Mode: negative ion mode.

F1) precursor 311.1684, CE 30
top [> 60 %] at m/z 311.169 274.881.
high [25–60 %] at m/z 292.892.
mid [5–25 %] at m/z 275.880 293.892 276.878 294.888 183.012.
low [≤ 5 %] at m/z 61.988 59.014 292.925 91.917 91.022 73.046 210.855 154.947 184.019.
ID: Ion C17H27O3S-, likely [M-H]- of C17H28O3S; structure open. Some main peaks are unassigned, so the spectrum may be mixed. The spectrum may be mixed. Elutes at 452 s.

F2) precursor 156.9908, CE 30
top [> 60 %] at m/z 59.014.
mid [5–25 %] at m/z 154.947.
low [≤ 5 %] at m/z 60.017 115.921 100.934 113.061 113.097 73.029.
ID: Neutral losses: H3PO4 to 59.014. Fragments with one fitting formula: 59.014 C2H3O2-. The spectrum may be mixed. Elutes at 455 s.

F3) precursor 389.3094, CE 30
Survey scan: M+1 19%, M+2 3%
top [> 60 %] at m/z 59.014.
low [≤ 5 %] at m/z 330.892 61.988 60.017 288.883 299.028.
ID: Fragments with one fitting formula: 59.014 C2H3O2-. Formula candidates: C22H45O3S- (58% of fragment height). Elutes at 454 s.

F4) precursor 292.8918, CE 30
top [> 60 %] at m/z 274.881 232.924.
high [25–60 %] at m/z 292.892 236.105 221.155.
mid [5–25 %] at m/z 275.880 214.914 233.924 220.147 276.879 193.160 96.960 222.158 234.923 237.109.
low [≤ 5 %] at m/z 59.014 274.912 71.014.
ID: Reads as inorganic or metal-containing ion. Confidence 0.80. Elutes at 451 s.

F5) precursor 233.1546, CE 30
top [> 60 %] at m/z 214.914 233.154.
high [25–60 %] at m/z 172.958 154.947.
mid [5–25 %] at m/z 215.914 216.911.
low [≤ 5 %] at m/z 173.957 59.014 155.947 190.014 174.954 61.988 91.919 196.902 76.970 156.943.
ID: Reads as inorganic or metal-containing ion. Confidence 0.80. The spectrum may be mixed. Elutes at 451 s.

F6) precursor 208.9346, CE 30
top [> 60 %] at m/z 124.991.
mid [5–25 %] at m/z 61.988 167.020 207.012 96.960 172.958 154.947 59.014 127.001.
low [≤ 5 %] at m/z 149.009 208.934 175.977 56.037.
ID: Formula candidates: C5H3Cl2N2OS- (42% of fragment height). Elutes at 453 s.

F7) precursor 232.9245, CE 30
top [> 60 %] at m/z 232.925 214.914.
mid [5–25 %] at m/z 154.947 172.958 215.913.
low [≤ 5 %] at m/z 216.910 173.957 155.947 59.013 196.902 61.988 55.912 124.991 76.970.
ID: Reads as inorganic or metal-containing ion. Confidence 0.80. Elutes at 453 s.

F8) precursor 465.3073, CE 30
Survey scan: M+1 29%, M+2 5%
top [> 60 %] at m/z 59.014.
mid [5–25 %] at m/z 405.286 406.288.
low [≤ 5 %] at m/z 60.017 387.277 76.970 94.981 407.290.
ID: Neutral losses: C2H4O2 to 405.286. Fragments with one fitting formula: 59.014 C2H3O2-. Elutes at 453 s.

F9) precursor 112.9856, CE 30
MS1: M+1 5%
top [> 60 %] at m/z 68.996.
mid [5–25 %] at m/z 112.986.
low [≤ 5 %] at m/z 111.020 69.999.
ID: Neutral losses: CO2 to 68.996. Tentatively Trifluoroacetic acid, O=C(O)C(F)(F)F (C2HF3O2, [M-H]-). Likely class: Carboxylic acids and derivatives. Confidence 0.69. Elutes at 455 s.
Possible structures for C2HF3O2 [M-H]- (probability): Trifluoroacetic acid, O=C(O)C(F)(F)F 69%; not listed 31%

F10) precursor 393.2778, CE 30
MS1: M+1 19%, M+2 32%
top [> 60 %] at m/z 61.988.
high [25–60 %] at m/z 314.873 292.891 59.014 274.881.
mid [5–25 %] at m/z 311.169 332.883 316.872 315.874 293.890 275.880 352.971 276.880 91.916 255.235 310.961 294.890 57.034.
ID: Fragments with one fitting formula: 59.014 C2H3O2-, 57.034 C3H5O-. Elutes at 453 s.

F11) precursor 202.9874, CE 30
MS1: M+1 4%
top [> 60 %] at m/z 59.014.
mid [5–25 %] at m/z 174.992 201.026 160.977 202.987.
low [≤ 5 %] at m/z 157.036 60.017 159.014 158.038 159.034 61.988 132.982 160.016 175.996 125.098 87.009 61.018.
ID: Neutral losses: CO to 174.992. Fragments with one fitting formula: 59.014 C2H3O2-. Formula candidates: C3H9O6P2- (53% of fragment height). Elutes at 453 s.

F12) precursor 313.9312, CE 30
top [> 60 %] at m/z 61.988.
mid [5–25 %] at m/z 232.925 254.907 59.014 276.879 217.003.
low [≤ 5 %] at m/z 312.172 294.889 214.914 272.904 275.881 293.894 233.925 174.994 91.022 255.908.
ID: Reads as salt cluster ion (C2H8NO8SNa3K-). Confidence 0.96. Elutes at 454 s.

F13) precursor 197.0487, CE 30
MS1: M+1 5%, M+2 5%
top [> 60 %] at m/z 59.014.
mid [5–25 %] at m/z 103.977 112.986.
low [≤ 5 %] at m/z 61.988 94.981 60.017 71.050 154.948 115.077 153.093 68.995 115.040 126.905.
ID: Fragments with one fitting formula: 59.014 C2H3O2-. Formula candidates: C6H13O5S- (54% of fragment height). Top candidate: [M-H]- of C6H14O5S. Elutes at 453 s.

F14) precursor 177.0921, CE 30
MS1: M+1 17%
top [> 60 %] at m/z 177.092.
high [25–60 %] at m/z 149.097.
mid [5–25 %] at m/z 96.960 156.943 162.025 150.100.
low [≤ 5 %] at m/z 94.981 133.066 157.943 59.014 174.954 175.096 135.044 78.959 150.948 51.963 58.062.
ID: Neutral losses: CO to 149.097. Ion C11H13O2-, likely [M-H]- of C11H14O2; structure open. Elutes at 456 s.

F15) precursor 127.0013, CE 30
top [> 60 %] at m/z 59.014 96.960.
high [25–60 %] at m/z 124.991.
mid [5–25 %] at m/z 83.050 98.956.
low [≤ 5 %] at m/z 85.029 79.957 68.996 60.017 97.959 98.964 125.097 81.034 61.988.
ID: Fragments with one fitting formula: 59.014 C2H3O2-. Elutes at 454 s.

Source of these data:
Species: Homo sapiens
Mass spectrometer: Thermo Q Exactive Orbitrap
Clinical group: healthy control
Material: blood serum
Run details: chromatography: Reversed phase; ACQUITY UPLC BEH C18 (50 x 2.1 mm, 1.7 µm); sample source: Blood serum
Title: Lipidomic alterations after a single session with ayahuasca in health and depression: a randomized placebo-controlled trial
